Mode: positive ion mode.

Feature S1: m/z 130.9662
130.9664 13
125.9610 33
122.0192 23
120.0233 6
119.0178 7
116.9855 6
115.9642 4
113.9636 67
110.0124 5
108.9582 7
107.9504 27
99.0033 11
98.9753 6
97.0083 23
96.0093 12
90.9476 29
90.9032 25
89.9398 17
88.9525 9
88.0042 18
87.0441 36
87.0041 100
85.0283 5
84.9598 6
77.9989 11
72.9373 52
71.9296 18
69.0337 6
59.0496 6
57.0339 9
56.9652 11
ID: Reads as iron adduct ion (FeC2H5NO2+). RT 0.1 min.

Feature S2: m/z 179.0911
155.9747 6
145.0494 7 (C6H9O4+)
127.0389 12 (C6H7O3+)
119.0491 4
97.0283 5 (C5H5O2+)
89.0597 10 (C4H9O2+)
85.0284 18 (C4H5O2+)
73.0286 100 (C3H5O2+)
ID: C7H15O5+; most likely C7H14O5 as [M+H]+. No structure assigned. A better scan would help confirm this. RT 0.1 min.
Possible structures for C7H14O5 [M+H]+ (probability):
  16% 2-ethoxyoxane-3,4,5-triol, CCOC1OCC(O)C(O)C1O
  4% 5,6-dimethoxyoxane-3,4-diol, COC1OCC(O)C(O)C1OC
  80% not listed

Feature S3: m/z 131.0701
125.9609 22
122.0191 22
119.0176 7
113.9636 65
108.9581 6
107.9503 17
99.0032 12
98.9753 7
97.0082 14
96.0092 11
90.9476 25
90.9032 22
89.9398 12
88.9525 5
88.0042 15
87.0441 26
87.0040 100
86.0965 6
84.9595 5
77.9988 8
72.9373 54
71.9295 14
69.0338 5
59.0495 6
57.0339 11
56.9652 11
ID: Tentative composition C6H11O3+. A better scan would help confirm this. Some main peaks are unassigned, so the spectrum may be mixed. RT 0.2 min.

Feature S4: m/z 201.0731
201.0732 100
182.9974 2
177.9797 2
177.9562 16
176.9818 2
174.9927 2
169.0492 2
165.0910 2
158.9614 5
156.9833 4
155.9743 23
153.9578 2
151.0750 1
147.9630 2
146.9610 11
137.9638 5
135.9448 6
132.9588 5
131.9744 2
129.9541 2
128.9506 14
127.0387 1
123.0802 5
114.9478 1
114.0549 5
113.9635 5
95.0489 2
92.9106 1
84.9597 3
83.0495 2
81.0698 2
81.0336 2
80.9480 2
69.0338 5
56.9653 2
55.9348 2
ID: Likely inorganic or metal-containing ion. RT 0.1 min.

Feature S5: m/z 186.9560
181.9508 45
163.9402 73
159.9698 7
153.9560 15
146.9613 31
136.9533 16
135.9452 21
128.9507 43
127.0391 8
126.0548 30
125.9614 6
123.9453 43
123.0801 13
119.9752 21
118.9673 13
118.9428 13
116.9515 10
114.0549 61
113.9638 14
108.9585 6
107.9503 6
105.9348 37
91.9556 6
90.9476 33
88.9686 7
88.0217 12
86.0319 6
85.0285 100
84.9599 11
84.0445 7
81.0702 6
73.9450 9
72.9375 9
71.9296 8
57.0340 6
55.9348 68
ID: Likely inorganic or metal-containing ion. RT 0.1 min.

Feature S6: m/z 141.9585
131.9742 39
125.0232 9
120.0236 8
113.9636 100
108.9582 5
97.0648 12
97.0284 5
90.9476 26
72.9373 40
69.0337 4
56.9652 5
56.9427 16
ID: Likely inorganic or metal-containing ion. RT 0.2 min.

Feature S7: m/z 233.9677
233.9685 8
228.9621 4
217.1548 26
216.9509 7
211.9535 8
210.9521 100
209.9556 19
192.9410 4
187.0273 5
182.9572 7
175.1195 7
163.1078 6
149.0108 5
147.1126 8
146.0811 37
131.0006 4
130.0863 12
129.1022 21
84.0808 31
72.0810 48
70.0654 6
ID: Likely inorganic or metal-containing ion. A better scan would help confirm this. RT 0.2 min.

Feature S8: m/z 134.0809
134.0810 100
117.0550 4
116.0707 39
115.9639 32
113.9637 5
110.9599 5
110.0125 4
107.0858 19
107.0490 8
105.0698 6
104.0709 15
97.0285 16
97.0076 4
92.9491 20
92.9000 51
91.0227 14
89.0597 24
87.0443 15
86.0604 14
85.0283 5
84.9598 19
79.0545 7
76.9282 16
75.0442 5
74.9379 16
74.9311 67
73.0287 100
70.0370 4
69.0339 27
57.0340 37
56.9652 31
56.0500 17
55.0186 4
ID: The ion is C5H12NO3+. RT 0.2 min.

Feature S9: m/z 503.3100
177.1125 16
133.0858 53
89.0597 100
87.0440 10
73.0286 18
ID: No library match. Formula candidates: C28H43N2O6+ (score 0.32, explains 86%). By mass alone: 133.0858 C6H13O3+, 89.0597 C4H9O2+, 87.0440 C4H7O2+, 73.0286 C3H5O2+. RT 0.2 min.

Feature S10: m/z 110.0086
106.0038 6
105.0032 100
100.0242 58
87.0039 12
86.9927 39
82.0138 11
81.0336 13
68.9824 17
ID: Reads as magnesium adduct ion (MgC3H4NO2+). RT 0.2 min.

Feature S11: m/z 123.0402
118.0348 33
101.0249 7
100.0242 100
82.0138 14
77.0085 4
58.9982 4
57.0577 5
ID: Reads as magnesium adduct ion (MgC4H7N2O+). RT 0.2 min.

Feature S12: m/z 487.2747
177.1126 5 (C8H17O4+)
133.0856 39 (C6H13O3+)
89.0597 74 (C4H9O2+)
73.0286 100 (C3H5O2+)
ID: Tentative composition C21H43O12+. RT 0.2 min.
Possible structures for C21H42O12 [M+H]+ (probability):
  14% O=COCCOCCOCCOCCOCCOCCOCCOCCOCCOCCO (in silico)
  86% not listed

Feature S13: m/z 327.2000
283.1743 16 (C12H27O7+)
177.1121 13 (C8H17O4+)
133.0858 51 (C6H13O3+)
89.0597 100 (C4H9O2+)
87.0441 10 (C4H7O2+)
73.0286 15 (C3H5O2+)
ID: Likely heptaethylene glycol, OCCOCCOCCOCCOCCOCCOCCO (C14H30O8, [M+H]+). RT 0.1 min.
Possible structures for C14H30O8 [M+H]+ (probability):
  74% heptaethylene glycol, OCCOCCOCCOCCOCCOCCOCCO
  26% not listed

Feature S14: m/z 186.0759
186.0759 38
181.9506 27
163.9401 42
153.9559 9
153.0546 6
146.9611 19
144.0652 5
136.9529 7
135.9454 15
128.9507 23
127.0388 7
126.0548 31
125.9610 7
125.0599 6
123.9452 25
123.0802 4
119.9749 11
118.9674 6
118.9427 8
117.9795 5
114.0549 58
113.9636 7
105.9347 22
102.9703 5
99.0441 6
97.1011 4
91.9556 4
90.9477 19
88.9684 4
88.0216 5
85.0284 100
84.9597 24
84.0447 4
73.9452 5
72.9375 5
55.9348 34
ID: The ion is C8H12NO4+. A better scan would help confirm this. Some main peaks are unassigned, so the spectrum may be mixed. RT 0.1 min.

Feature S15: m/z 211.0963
201.0072 12
182.9965 17
175.0963 17
150.0638 5
149.0597 100 (C9H9O2+)
109.1010 5 (C8H13+)
105.0334 62 (C7H5O+)
99.0440 8 (C5H7O2+)
89.0596 9 (C4H9O2+)
88.0477 4
87.0441 34 (C4H7O2+)
84.9597 28
80.9481 7
ID: Tentatively 2-(2-Hydroxyethoxy)ethyl benzoate, O=C(OCCOCCO)c1ccccc1 or a related isomer (C11H14O4, [M+H]+). Class: Benzene and substituted derivatives. RT 0.2 min.
Possible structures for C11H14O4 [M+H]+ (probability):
  42% 2-(2-Hydroxyethoxy)ethyl benzoate, O=C(OCCOCCO)c1ccccc1
  58% not listed

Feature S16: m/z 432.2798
415.2554 13 (C18H39O10+)
177.1125 21 (C8H17O4+)
133.0858 66 (C6H13O3+)
89.0597 100 (C4H9O2+)
ID: Likely Nonaethylene glycol, OCCOCCOCCOCCOCCOCCOCCOCCOCCO (C18H38O10, [M+NH4]+). RT 0.2 min.
Possible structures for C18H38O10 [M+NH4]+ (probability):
  88% Nonaethylene glycol, OCCOCCOCCOCCOCCOCCOCCOCCOCCO
  12% not listed

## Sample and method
Source given for the study: environmental samples
Acquired on: Q Exactive
Preparation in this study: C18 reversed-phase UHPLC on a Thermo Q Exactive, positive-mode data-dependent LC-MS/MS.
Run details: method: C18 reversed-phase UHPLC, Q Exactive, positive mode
Data set: EMP 500 Metabolomics
Tags: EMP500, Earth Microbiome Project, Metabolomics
